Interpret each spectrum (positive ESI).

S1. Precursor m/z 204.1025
{"mz": 177.058, "int": 100}
{"mz": 84.045, "int": 59} [C4H6NO+]
{"mz": 163.055, "int": 44}
{"mz": 68.050, "int": 33} [C4H6N+]
{"mz": 176.063, "int": 28}
{"mz": 91.055, "int": 25} [C7H7+]
{"mz": 144.081, "int": 25} [C10H10N+ (C2H4O2 lost)]
{"mz": 163.042, "int": 23}
{"mz": 55.054, "int": 22} [C4H7+]
{"mz": 143.074, "int": 21} [C10H9N+•]
{"mz": 169.065, "int": 21} [C12H9O+ (H2O + NH3 lost)]
{"mz": 70.065, "int": 19} [C4H8N+]
{"mz": 79.055, "int": 18} [C6H7+]
{"mz": 80.050, "int": 17} [C5H6N+]
{"mz": 96.053, "int": 16}
{"mz": 105.070, "int": 16} [C8H9+ (C4H5NO2 lost)]
What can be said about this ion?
Ion formula probably C12H14NO2+. Estimated probability 0.54. Collision energy 80.

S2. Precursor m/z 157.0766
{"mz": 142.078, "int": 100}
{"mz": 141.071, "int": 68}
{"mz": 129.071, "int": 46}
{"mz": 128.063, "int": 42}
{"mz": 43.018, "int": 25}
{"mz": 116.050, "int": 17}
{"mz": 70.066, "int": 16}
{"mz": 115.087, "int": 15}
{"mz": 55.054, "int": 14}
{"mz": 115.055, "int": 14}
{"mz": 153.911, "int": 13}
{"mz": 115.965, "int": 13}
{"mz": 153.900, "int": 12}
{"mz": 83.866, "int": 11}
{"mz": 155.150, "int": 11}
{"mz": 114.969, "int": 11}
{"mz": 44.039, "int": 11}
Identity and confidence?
Small ions: 129.071 C10H9+, 116.050 C8H6N+, 115.055 C9H7+, 55.054 C4H7+. No confident formula. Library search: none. Collision energy 80.

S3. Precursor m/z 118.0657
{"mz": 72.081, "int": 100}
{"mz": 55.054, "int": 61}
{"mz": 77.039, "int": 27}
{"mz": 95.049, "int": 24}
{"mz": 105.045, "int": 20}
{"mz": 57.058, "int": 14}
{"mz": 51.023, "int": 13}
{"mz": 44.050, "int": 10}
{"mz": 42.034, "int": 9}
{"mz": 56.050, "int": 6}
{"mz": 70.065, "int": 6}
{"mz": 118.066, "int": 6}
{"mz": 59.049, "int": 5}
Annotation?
The ion is C8H8N+. May be an in-source fragment. Some main peaks are unassigned, so the spectrum may be mixed. Collision energy 110.

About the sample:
Acquired on: Thermo Orbitrap Exploris 480
Preparation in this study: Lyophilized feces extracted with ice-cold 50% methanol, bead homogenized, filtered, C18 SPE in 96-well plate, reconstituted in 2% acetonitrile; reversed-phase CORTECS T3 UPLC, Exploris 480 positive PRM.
Sample: clinical group: healthy control; material: feces; extract: 50% methanol, C18 solid phase extraction; chromatography: Reversed phase; CORTECS UPLC T3 (50 x 2.1mm, 1.6um); condition: Control
Project: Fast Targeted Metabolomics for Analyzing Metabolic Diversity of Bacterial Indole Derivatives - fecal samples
